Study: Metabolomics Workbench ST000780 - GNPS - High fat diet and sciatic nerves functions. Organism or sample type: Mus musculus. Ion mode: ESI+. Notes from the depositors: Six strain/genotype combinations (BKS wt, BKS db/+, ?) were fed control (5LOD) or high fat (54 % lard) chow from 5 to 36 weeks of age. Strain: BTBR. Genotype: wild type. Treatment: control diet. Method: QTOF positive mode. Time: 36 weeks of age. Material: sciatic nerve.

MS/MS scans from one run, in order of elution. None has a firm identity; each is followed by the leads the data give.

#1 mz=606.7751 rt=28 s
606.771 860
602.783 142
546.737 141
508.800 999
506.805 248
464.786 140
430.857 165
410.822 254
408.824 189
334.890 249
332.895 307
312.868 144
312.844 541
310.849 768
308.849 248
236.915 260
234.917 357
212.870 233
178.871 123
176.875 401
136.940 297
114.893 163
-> Likely inorganic or metal-containing ion. (p = 0.80)

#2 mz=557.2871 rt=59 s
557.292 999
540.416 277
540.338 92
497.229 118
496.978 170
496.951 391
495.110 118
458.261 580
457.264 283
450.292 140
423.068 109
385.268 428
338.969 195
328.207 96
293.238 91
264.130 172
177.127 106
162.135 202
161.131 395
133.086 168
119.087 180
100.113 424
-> Fragments with one fitting formula: 119.087 C9H11+, 100.113 C6H14N+.

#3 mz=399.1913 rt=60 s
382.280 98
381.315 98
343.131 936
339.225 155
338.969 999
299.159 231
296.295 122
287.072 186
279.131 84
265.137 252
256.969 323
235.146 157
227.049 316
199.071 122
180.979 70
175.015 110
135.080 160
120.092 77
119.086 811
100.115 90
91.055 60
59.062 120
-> Precursor loses C4H8 to 343.131. Fragments with one fitting formula: 119.086 C9H11+, 91.055 C7H7+.

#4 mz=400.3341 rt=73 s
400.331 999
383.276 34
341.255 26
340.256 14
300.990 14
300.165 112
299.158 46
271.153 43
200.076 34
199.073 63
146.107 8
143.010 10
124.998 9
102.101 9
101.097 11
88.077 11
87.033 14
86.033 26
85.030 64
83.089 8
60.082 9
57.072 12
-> Fragments with one fitting formula: 88.077 C4H10NO+, 85.030 C4H5O2+, 60.082 C3H10N+.

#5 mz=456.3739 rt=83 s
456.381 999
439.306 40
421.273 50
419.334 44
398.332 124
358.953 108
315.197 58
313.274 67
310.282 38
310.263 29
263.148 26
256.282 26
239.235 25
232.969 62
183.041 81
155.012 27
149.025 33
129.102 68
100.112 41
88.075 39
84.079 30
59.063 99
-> Fragments with one fitting formula: 100.112 C6H14N+, 88.075 C4H10NO+.

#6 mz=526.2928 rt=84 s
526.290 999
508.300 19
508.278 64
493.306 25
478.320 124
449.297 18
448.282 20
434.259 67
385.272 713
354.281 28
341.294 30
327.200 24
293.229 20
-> Tentative composition C24H47NO9P+. The selected precursor is its M+2 isotope peak. (p = 0.74)

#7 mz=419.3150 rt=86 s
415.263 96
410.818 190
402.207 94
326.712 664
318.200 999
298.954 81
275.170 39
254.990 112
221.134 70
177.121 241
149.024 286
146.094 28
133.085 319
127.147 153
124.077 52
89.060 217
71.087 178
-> Tentative composition C26H43O4+. A better scan would help confirm this.

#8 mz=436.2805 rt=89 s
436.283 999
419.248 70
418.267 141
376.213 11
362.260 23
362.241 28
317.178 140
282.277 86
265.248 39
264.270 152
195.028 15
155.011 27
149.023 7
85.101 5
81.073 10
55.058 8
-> Composition C21H43NO6P+; not identified further. A better scan would help confirm this.

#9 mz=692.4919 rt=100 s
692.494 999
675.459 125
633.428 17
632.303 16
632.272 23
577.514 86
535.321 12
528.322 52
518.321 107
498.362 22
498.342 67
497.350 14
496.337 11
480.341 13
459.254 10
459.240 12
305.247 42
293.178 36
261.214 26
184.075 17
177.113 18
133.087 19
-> Fragments with one fitting formula: 133.087 C6H13O3+.

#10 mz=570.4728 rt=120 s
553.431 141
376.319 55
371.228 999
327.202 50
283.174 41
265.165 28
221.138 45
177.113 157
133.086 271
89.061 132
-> Tentative composition C33H64NO6+. The call may need more than this one scan.

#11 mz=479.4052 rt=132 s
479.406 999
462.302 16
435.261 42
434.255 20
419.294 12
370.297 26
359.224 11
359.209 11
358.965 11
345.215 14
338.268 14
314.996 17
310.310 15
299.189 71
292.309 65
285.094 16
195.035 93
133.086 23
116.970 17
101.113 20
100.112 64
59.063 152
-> Composition C25H55N2O6+; not identified further. Another ion of the same compound would help confirm this.

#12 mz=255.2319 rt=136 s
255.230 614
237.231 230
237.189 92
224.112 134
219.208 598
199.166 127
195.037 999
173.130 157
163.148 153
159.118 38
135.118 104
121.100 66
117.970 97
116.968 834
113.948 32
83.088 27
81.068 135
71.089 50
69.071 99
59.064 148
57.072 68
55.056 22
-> Fragments with one fitting formula: 69.071 C5H9+.

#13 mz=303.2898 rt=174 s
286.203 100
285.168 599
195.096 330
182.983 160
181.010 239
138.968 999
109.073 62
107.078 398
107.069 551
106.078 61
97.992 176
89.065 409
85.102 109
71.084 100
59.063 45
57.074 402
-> Tentative composition C18H39O3+. Another ion of the same compound would help confirm this.

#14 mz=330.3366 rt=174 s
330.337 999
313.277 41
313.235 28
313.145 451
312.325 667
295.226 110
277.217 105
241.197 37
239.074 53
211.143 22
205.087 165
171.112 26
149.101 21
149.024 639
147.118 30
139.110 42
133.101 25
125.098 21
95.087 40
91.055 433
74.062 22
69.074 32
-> Tentative composition C20H44NO2+.

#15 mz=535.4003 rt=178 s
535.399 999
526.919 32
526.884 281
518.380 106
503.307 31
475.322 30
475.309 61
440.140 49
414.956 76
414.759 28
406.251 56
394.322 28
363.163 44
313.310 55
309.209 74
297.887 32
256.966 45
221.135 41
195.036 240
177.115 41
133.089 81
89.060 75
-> Precursor loses NH3 to 518.380. Fragments with one fitting formula: 89.060 C4H9O2+.

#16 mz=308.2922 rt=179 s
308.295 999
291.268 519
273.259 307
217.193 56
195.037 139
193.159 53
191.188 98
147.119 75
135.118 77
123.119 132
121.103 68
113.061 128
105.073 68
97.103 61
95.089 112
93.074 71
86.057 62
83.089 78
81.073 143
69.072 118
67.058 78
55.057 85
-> Tentative composition C20H38NO+. A better scan would help confirm this.

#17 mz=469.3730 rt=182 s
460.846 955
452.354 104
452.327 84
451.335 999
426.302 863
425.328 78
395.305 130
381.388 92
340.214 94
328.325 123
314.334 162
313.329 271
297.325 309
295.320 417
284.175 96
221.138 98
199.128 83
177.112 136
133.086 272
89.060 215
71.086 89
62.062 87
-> Fragments with one fitting formula: 89.060 C4H9O2+, 71.086 C5H11+.

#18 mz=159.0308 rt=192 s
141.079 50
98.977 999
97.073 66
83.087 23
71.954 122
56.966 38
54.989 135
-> Likely inorganic or metal-containing ion. (p = 0.80)

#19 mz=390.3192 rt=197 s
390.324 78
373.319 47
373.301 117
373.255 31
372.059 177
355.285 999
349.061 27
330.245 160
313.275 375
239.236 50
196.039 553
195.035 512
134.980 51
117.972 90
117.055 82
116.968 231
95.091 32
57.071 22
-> C21H44NO5+; most likely C21H40O5 as [M+NH4]+. No structure assigned.

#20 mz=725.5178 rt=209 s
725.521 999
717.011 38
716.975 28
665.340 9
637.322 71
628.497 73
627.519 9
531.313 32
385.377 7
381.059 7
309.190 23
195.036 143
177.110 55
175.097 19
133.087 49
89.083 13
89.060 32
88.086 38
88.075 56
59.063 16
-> Fragments with one fitting formula: 133.087 C6H13O3+, 89.060 C4H9O2+, 88.075 C4H10NO+.

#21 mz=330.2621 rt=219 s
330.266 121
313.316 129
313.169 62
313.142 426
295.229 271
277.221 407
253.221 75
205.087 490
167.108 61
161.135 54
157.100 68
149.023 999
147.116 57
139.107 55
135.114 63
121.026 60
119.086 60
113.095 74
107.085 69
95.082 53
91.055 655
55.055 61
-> Composition C18H36NO4+; not identified further.

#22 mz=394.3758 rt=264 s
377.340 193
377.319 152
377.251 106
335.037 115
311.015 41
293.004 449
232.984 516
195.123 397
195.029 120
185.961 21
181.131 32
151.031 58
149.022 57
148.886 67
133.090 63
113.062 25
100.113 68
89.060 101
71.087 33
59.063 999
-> Fragments with one fitting formula: 100.113 C6H14N+, 89.060 C4H9O2+.
